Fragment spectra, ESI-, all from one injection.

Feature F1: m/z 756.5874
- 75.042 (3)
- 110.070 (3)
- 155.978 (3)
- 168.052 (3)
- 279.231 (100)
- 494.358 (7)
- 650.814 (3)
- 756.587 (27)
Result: Probably PE O-38:2, C43H84NO7P, as [M-H]-. RT = 759 s Collision energy 25.
Peak assignments: 279.231 C18H31O2- | 494.358 C25H53NO6P- | 756.587 precursor

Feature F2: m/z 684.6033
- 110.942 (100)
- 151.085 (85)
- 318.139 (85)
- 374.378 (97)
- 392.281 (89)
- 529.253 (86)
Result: The ion is C42H83ClNO3-. Another ion of the same compound would help confirm this. Much of the strong signal is not assigned to this ion. RT = 849 s Collision energy 25.

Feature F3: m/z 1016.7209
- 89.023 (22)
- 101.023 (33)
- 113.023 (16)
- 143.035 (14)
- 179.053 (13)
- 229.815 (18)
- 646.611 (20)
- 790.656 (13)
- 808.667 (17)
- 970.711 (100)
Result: Tentatively the lipid Hex2Cer 42:2;O2 (C54H101NO13, [M+HCOO]-). RT = 741 s Collision energy 25.
Peak assignments: 89.023 C3H5O3- | 101.023 C4H5O3- | 143.035 C6H7O4- | 646.611 C42H80NO3- | 970.711 C54H100NO13- (loss of CH2O2)

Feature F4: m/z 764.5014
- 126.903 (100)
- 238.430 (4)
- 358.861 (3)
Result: Tentative composition C43H73NO8P-. What was isolated is the M+2 isotope of that ion. RT = 804 s Collision energy 25.

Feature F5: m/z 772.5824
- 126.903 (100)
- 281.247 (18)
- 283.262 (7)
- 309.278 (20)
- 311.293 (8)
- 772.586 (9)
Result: Tentative composition C43H83NO8P-. Much of the strong signal is not assigned to this ion. RT = 765 s Collision energy 25.

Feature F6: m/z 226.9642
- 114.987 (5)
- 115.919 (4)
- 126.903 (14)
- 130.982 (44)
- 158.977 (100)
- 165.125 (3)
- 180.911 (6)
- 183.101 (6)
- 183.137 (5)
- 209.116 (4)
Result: Reads as inorganic or metal-containing ion. The spectrum may be mixed. RT = 730 s Collision energy 25.

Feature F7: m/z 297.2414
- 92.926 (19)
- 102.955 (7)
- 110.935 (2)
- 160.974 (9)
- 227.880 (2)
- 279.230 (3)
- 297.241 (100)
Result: Reads as inorganic or metal-containing ion. RT = 794 s Collision energy 25.

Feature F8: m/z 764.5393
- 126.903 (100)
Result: Tentative composition C40H79NO10P-. Much of the strong signal is not assigned to this ion. RT = 880 s Collision energy 25.

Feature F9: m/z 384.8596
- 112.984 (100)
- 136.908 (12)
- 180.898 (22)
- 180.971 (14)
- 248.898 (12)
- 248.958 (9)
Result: Reads as inorganic or metal-containing ion. The spectrum may be mixed. RT = 788 s Collision energy 25.

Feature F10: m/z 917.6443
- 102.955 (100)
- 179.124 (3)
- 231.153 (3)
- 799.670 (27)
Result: Tentative composition C48H96ClN2NaO8P-. Another ion of the same compound would help confirm this. RT = 811 s Collision energy 25.

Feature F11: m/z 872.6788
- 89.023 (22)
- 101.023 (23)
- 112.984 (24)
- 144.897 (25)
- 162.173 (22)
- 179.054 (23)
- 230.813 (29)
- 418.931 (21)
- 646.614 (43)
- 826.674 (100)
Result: The ion is C49H94NO11-. RT = 818 s Collision energy 25.

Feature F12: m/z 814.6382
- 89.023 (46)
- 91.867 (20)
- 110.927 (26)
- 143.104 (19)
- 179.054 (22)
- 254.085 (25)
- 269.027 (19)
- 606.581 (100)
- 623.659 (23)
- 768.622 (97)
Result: Tentative composition C46H88NO10-. RT = 741 s Collision energy 25.

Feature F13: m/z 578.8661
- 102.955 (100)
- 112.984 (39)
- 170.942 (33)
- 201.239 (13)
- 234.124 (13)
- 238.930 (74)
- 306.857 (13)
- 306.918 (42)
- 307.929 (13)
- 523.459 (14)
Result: Reads as inorganic or metal-containing ion. RT = 840 s Collision energy 25.

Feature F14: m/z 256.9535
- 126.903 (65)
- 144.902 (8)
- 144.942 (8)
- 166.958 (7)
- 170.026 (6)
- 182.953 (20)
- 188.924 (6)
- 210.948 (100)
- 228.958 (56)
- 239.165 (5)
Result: Reads as inorganic or metal-containing ion. The spectrum may be mixed. RT = 912 s Collision energy 25.

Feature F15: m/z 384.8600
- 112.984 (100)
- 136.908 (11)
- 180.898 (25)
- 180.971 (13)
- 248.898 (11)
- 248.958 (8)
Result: Reads as inorganic or metal-containing ion. The spectrum may be mixed. RT = 874 s Collision energy 25.

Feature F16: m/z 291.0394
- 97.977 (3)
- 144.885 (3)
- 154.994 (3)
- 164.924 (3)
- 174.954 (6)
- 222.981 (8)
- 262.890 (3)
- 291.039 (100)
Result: Reads as inorganic or metal-containing ion. RT = 724 s Collision energy 25.

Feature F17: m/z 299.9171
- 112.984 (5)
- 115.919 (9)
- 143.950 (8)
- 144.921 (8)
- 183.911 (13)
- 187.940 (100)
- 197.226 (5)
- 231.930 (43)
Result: Reads as inorganic or metal-containing ion. RT = 789 s Collision energy 25.

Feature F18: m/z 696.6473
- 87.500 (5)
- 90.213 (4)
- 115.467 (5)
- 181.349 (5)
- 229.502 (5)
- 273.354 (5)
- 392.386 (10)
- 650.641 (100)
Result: The ion is C43H86NO5-. A better scan would help confirm this. RT = 905 s Collision energy 25.
Peak assignments: 392.386 C26H50NO- | 650.641 C42H84NO3- (loss of CH2O2)

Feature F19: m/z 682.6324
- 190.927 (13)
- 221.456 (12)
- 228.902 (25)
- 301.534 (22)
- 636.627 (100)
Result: The ion is C42H84NO5-. Likely class: Sphingolipids. RT = 881 s Collision energy 25.
Peak assignments: 636.627 C41H82NO3- (loss of CH2O2)

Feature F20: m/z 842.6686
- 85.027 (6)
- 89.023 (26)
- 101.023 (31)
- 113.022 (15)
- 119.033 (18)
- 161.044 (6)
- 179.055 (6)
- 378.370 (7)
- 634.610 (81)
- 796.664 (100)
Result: The ion is C48H92NO10-. RT = 801 s Collision energy 25.

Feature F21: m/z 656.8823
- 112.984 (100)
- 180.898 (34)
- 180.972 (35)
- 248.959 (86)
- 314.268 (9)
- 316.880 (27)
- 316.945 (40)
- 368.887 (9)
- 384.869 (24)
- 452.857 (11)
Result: Reads as inorganic or metal-containing ion. RT = 796 s Collision energy 25.

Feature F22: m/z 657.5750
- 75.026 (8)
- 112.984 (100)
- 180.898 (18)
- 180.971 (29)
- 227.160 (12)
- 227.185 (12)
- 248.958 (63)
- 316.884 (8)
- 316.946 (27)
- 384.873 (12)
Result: Reads as inorganic or metal-containing ion. RT = 827 s Collision energy 25.

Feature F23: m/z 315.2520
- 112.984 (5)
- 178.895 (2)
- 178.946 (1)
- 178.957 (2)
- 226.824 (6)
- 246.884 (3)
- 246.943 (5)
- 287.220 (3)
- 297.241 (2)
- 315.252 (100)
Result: Precursor loses H2O to 297.241, C2H4 to 287.220. RT = 797 s Collision energy 25.

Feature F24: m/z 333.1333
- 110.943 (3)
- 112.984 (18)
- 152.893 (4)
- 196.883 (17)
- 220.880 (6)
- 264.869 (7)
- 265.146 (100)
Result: Tentative composition C13H26NaO6S-. Another ion of the same compound would help confirm this. RT = 789 s Collision energy 25.
Peak assignments: 112.984 C2H2NaO4- | 265.146 C12H25O4S- (loss of CHNaO2)

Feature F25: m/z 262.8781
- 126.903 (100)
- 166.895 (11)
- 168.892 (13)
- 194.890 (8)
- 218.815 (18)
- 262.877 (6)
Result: Reads as inorganic or metal-containing ion. RT = 914 s Collision energy 25.

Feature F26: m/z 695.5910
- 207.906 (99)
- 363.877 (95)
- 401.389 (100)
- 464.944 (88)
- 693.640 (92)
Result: Reads as inorganic or metal-containing ion. RT = 795 s Collision energy 25.

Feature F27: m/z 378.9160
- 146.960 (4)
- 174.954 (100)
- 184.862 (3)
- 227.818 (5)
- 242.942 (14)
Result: Reads as inorganic or metal-containing ion. RT = 908 s Collision energy 25.

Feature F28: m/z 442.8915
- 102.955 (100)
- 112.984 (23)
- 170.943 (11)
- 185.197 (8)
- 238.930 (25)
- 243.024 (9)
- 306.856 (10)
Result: Reads as inorganic or metal-containing ion. RT = 727 s Collision energy 25.

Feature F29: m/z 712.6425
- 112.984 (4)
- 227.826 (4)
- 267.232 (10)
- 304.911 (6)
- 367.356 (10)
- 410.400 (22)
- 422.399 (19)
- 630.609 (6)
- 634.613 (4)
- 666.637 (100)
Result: Tentative composition C43H86NO6-. The call may need more than this one scan. RT = 858 s Collision energy 25.
Peak assignments: 267.232 C17H31O2- | 367.356 C24H47O2- | 666.637 C42H84NO4- (loss of CH2O2)

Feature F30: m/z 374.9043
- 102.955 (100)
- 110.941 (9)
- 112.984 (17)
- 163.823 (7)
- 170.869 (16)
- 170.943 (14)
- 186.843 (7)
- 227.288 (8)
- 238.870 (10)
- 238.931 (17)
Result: Probably not a sample metabolite as such: salt cluster ion, C5H5O10ClNa5-. RT = 820 s Collision energy 25.

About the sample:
Source: Mus musculus
MS platform: Thermo Q Exactive Plus Orbitrap
This injection: method: negative mode, reversed phase C18; time: 16 weeks; material: liver; genotype: LBP overexpression knock-in (LBP KI/KI); treatment: normal diet; chromatography: Reversed phase; ACQUITY UPLC CSH C18 (100 x 2.1mm,1.7um)
Dataset: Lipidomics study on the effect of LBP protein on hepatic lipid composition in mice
